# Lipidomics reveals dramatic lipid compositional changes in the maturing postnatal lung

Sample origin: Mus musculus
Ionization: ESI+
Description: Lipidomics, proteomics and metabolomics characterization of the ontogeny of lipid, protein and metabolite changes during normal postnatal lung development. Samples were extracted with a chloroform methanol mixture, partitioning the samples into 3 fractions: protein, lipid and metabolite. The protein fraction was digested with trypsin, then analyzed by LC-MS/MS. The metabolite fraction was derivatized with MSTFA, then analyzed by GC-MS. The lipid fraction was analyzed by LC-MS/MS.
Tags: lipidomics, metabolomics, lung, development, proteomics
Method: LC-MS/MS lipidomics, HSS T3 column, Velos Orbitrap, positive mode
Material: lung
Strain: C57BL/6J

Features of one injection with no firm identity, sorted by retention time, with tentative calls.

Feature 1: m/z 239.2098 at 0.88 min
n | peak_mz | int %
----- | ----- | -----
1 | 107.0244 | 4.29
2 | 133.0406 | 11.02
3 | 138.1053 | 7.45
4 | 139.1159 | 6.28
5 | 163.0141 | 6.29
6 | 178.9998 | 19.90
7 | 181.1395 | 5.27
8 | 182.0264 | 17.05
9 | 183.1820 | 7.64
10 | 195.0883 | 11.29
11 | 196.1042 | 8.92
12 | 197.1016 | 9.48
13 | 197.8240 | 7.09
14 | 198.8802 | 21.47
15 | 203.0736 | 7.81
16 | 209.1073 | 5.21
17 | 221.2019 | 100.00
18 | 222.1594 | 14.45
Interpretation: Ion formula C14H27N2O+; adduct and structure open. A better scan would help confirm this.

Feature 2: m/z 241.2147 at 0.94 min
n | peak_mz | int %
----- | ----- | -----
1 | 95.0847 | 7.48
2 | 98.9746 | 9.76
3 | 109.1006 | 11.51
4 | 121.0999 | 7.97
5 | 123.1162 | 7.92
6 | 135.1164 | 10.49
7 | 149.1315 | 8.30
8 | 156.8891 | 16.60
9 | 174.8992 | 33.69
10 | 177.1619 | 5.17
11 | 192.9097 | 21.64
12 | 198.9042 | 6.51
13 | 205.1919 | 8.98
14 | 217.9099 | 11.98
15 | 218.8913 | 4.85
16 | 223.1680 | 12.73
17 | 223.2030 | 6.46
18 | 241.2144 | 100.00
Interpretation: Tentative composition C15H29O2+.

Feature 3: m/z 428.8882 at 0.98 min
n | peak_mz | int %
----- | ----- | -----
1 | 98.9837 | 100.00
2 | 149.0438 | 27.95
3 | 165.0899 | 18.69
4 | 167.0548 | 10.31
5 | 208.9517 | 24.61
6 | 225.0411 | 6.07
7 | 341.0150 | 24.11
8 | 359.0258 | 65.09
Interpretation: Ion formula C9H16Cl6O4P+; adduct and structure open. Some main peaks are unassigned, so the spectrum may be mixed.

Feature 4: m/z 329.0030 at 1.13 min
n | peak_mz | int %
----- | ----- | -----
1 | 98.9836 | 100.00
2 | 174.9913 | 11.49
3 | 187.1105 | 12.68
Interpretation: Tentative composition C9H19Cl3O4P+. The selected precursor is its M+2 isotope peak. Estimated probability 0.52.

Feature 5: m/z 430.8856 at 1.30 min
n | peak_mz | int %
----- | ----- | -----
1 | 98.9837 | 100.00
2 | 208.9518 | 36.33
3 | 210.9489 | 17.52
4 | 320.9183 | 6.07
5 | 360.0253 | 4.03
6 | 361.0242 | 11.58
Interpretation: Reads as inorganic or metal-containing ion. Estimated probability 0.80.

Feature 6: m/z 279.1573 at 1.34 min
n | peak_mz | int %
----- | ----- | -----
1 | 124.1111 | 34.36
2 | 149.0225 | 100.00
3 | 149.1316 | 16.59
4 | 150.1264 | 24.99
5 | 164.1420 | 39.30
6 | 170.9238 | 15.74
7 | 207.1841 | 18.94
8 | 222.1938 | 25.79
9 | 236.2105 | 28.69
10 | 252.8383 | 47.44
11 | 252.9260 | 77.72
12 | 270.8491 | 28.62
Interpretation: Ion C16H23O4+, likely [M+H]+ of C16H22O4; structure open.

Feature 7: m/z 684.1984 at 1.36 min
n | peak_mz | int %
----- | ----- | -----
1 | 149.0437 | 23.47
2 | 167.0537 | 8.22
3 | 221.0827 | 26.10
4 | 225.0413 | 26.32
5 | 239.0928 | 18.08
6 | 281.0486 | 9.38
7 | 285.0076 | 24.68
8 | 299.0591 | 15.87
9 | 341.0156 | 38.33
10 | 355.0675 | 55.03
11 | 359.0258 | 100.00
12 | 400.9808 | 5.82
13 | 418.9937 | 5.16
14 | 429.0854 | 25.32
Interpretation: Reads as siloxane background ion. Estimated probability 0.95.

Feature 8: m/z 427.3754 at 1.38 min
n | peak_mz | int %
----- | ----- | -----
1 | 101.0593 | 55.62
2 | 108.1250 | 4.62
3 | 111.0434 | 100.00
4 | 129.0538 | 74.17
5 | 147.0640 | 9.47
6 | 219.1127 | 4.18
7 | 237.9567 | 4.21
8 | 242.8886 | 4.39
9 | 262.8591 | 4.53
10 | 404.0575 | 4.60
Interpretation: Ion C26H51O4+, likely [M+H]+ of C26H50O4; structure open. Likely class: Fatty Acyls. Estimated probability 0.98.
Ranked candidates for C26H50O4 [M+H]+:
  bis(8-methylnonyl) hexanedioate, CC(C)CCCCCCCOC(=O)CCCCC(=O)OCCCCCCCC(C)C 0.21
  didecyl hexanedioate, CCCCCCCCCCOC(=O)CCCCC(=O)OCCCCCCCCCC 0.08
  bis(5-methyl-2-propan-2-ylhexyl) hexanedioate, CC(C)CCC(COC(=O)CCCCC(=O)OCC(CCC(C)C)C(C)C)C(C)C 0.03
  something else 0.68
Peak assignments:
  101.0593: C5H9O2+
  111.0434: C6H7O2+
  129.0538: C6H9O3+
  147.0640: C6H11O4+

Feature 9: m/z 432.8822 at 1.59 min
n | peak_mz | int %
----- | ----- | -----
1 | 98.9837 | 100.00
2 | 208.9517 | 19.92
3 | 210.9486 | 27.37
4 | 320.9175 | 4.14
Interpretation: Reads as inorganic or metal-containing ion. Estimated probability 0.80.

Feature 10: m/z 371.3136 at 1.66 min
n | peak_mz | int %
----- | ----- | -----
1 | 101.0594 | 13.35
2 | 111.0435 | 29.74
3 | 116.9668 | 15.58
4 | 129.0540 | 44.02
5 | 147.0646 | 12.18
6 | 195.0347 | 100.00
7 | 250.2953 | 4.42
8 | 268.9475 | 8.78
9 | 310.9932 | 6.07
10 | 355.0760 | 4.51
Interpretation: Ion formula C22H43O4+; adduct and structure open. Some main peaks are unassigned, so the spectrum may be mixed.

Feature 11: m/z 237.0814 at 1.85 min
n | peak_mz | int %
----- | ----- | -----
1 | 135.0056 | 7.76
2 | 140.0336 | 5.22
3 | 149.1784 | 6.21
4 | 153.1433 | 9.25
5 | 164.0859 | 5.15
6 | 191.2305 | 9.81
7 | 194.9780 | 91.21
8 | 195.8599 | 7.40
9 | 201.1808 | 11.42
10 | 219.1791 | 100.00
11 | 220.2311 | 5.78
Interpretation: Probably not a sample metabolite as such: calcium adduct ion, CaC8H21O3S+. A better scan would help confirm this. Estimated probability 0.91.

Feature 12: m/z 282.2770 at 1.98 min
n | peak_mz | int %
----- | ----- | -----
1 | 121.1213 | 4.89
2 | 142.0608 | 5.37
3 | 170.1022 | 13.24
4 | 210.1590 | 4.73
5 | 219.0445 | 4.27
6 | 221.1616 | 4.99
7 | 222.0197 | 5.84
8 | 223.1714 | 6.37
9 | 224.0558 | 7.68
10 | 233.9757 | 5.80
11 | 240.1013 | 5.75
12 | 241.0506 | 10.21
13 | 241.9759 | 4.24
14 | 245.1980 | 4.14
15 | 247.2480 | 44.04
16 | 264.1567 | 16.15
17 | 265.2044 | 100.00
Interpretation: Tentative composition C18H36NO+. Some main peaks are unassigned, so the spectrum may be mixed.

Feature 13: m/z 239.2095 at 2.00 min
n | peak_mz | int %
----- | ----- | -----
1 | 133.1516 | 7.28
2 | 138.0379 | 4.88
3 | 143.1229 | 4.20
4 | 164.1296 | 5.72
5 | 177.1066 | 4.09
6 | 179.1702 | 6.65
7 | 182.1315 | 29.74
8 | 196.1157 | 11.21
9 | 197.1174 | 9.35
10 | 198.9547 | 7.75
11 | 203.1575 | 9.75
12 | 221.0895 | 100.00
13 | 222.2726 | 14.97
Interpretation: Ion formula C14H27N2O+; adduct and structure open. A better scan would help confirm this. Some main peaks are unassigned, so the spectrum may be mixed.

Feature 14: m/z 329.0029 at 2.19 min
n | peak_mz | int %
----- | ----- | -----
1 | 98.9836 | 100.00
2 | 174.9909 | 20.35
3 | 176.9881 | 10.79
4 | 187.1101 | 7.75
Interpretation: Formula candidates: C12H10O9P+ (score 0.63, explains 46%). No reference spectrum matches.

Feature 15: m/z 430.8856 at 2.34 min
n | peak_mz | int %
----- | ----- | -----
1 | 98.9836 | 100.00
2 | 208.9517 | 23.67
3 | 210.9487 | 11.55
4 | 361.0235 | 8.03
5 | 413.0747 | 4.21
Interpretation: Reads as inorganic or metal-containing ion. Estimated probability 0.80.

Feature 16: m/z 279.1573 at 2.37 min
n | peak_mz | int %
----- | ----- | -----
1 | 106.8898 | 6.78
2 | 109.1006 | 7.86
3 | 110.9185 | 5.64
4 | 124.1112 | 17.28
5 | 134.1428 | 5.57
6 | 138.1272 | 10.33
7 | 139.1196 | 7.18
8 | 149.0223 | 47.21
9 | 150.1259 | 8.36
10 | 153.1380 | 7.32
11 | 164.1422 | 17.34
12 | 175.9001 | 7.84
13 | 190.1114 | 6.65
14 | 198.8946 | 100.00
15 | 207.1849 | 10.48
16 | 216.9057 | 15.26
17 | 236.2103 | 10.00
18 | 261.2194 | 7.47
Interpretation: Low-mass fragments fit 153.1380 C9H17N2+, 138.1272 C9H16N+, 124.1112 C8H14N+, 109.1006 C8H13+. No confident formula. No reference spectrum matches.

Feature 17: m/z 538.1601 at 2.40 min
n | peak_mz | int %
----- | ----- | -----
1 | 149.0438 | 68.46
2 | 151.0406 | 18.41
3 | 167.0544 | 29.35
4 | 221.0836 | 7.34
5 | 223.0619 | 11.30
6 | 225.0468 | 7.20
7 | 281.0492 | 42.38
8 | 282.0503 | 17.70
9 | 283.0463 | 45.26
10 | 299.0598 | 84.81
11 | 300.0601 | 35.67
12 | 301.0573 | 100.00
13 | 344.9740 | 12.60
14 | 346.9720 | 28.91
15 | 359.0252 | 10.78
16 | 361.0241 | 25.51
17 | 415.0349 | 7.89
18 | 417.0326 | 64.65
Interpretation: Low-mass fragments fit 149.0438 C5H9O5+. No confident formula. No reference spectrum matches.

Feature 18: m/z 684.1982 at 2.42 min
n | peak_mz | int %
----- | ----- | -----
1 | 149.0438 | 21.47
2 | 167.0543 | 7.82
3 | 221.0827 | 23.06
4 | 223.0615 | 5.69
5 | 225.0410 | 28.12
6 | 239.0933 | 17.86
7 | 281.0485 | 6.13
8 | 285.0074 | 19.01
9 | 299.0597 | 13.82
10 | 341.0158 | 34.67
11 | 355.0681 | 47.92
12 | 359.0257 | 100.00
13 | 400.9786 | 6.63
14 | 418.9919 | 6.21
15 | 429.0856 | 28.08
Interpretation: Reads as siloxane background ion. Estimated probability 0.95.

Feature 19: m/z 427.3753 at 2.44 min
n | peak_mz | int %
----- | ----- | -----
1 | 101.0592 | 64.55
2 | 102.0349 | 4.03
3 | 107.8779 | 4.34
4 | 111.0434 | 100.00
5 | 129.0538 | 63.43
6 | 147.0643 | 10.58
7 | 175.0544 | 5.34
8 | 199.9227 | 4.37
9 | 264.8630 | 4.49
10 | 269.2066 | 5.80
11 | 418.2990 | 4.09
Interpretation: Ion C26H51O4+, likely [M+H]+ of C26H50O4; structure open. Likely class: Fatty Acyls. Estimated probability 0.99.
Ranked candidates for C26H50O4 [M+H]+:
  bis(8-methylnonyl) hexanedioate, CC(C)CCCCCCCOC(=O)CCCCC(=O)OCCCCCCCC(C)C 0.21
  didecyl hexanedioate, CCCCCCCCCCOC(=O)CCCCC(=O)OCCCCCCCCCC 0.08
  bis(5-methyl-2-propan-2-ylhexyl) hexanedioate, CC(C)CCC(COC(=O)CCCCC(=O)OCC(CCC(C)C)C(C)C)C(C)C 0.03
  something else 0.68
Peak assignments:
  101.0592: C5H9O2+
  111.0434: C6H7O2+
  129.0538: C6H9O3+
  147.0643: C6H11O4+

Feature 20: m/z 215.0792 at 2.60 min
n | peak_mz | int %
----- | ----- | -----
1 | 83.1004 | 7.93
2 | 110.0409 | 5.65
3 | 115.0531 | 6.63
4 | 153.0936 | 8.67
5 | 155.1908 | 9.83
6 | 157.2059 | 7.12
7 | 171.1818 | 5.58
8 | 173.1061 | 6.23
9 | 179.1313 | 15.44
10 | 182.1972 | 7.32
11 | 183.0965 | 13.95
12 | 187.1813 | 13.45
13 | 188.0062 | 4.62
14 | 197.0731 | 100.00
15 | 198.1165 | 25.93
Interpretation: Low-mass fragments fit 115.0531 C9H7+. No confident formula. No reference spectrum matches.

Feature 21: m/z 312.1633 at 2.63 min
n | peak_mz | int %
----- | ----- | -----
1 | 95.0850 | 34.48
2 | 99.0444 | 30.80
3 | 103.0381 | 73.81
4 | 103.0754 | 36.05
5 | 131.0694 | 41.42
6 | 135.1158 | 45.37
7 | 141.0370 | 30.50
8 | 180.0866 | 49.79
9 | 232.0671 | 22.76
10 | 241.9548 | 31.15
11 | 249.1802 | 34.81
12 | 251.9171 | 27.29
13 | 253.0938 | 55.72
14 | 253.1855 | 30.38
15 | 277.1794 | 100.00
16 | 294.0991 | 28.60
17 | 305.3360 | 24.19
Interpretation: Low-mass fragments fit 135.1158 C10H15+, 131.0694 C6H11O3+, 103.0754 C5H11O2+, 103.0381 C4H7O3+, 95.0850 C7H11+. No confident formula. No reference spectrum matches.

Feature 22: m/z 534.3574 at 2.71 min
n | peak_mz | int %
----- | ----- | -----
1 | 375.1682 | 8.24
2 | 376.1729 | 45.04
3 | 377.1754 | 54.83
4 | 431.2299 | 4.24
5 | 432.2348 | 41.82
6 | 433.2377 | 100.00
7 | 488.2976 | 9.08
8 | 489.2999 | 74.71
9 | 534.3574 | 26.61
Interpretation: Precursor loses C2H7N to 489.2999. Formula candidates: C31H52NO4S+ (score 0.14, explains 47%). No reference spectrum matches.

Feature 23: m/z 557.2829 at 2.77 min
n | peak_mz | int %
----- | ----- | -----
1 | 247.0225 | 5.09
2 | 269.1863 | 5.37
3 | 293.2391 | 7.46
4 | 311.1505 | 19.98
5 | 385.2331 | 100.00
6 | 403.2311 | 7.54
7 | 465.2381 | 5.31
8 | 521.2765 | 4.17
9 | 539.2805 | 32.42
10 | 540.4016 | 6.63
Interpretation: Probably LPG 22:6, C28H45O9P, as [M+H]+. A better scan would help confirm this. Estimated probability 0.79.
Peak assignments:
  247.0225: C12H7O6+
  269.1863: C12H30O4P+
  385.2331: C17H38O7P+
  465.2381: C25H38O6P+ loss of C3H8O3

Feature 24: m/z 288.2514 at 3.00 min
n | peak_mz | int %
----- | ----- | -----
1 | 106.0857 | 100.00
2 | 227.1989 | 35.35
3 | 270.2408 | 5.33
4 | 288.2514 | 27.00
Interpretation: [M+H]+ of C16H33NO3; probably Lauryl diethanolamide, CCCCCCCCCCCC(=O)N(CCO)CCO or a near isomer. Likely class: Fatty Acyls. Estimated probability 0.83.
Ranked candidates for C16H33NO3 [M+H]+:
  Lauryl diethanolamide, CCCCCCCCCCCC(=O)N(CCO)CCO 0.43
  something else 0.57
Peak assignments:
  106.0857: C4H12NO2+
  227.1989: C14H27O2+ loss of C2H7NO
  270.2408: C16H32NO2+ loss of H2O
  288.2514: C16H34NO3+ (precursor)

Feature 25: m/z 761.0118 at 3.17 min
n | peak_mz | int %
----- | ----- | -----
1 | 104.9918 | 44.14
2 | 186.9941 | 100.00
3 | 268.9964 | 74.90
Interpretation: Probably not a sample metabolite as such: salt cluster ion, C18H27O18Na10+. Estimated probability 0.85.
